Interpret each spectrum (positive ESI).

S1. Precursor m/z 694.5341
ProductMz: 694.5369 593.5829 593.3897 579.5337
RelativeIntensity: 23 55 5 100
Best ion formula, uncertain: C37H77NO8P+. This scan alone may not settle the call. RT 11.6 min.

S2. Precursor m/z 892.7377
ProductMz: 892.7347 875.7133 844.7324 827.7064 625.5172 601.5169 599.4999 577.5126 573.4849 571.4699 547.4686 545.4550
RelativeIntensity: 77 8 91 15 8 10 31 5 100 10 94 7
Ion C57H98NO6+, likely [M+NH4]+ of C57H94O6; structure open. RT 10.0 min.
Peak formulas, by exact mass: 892.7347 C57H98NO6+ precursor; 875.7133 C57H95O6+ (NH3 lost); 827.7064 C53H95O6+ (C4H3N lost); 625.5172 C41H69O4+; 601.5169 C39H69O4+; 599.4999 C39H67O4+; 573.4849 C37H65O4+; 571.4699 C37H63O4+; 547.4686 C35H63O4+; 545.4550 C35H61O4+

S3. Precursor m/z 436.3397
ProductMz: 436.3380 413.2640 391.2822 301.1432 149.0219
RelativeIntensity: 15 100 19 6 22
Composition C26H46NO4+; not identified further. This scan alone may not settle the call. Much of the strong signal is not assigned to this ion. RT 9.8 min.

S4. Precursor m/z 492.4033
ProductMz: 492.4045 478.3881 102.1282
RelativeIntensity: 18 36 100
Best ion formula, uncertain: C30H54NO4+. RT 9.7 min.
Peak formulas, by exact mass: 492.4045 C30H54NO4+ precursor; 478.3881 C29H52NO4+ (CH2 lost); 102.1282 C6H16N+

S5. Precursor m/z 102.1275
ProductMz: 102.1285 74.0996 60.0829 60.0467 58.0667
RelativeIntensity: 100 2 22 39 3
Best ion formula, uncertain: C6H16N+. RT 11.3 min.

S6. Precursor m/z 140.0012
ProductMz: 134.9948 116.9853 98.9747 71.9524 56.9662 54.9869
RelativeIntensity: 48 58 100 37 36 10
Reads as inorganic or metal-containing ion. RT 18.2 min.

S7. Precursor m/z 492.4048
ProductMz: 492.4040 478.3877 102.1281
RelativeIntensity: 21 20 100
Best ion formula, uncertain: C30H54NO4+. RT 11.3 min.
Peak formulas, by exact mass: 492.4040 C30H54NO4+ precursor; 478.3877 C29H52NO4+ (CH2 lost); 102.1281 C6H16N+

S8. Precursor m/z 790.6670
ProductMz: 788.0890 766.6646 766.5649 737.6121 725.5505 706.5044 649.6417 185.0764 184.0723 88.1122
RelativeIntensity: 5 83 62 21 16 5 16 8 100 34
Best ion formula, uncertain: C45H93NO7P+. This scan alone may not settle the call. RT 8.9 min.

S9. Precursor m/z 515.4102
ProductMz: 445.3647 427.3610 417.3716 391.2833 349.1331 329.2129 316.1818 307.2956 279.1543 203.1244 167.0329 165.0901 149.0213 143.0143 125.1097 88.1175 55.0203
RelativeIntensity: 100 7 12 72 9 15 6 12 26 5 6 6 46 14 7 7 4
Best ion formula, uncertain: C33H55O4+. RT 9.6 min.
Peak formulas, by exact mass: 445.3647 C29H49O3+ (C4H6O lost); 417.3716 C28H49O2+ (C5H6O2 lost); 391.2833 C24H39O4+ (C9H16 lost); 329.2129 C21H29O3+ (C12H26O lost); 167.0329 C8H7O4+; 165.0901 C10H13O2+

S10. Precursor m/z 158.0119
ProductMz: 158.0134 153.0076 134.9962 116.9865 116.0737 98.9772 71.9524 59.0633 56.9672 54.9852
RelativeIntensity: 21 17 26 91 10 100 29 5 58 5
Reads as inorganic or metal-containing ion. RT 18.0 min.

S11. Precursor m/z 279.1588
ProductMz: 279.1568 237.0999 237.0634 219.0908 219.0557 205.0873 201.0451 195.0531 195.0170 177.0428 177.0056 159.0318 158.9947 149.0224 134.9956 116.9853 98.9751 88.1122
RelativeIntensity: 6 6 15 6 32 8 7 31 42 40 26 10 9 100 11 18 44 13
Ion C16H23O4+, likely [M+H]+ of C16H22O4; structure open. Much of the strong signal is not assigned to this ion. RT 11.7 min.

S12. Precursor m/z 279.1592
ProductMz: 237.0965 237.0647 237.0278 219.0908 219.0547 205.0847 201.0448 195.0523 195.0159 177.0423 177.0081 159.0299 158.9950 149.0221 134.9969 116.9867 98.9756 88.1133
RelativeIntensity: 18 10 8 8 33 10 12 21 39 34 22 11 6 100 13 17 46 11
Ion C16H23O4+, likely [M+H]+ of C16H22O4; structure open. Much of the strong signal is not assigned to this ion. RT 8.8 min.

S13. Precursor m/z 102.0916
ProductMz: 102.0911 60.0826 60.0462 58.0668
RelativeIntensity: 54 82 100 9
Best ion formula, uncertain: C5H12NO+. RT 13.4 min.

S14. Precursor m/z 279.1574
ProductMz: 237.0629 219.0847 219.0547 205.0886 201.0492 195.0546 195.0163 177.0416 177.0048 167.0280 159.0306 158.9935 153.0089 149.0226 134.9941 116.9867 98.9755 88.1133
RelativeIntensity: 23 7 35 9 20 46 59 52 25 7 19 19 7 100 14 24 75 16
Ion C16H23O4+, likely [M+H]+ of C16H22O4; structure open. Much of the strong signal is not assigned to this ion. RT 9.9 min.

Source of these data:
Sample origin: Mus musculus
Material: plasma
Treatment: maternal Mediterranean diet plus BPA
Time: 10 months
Dataset: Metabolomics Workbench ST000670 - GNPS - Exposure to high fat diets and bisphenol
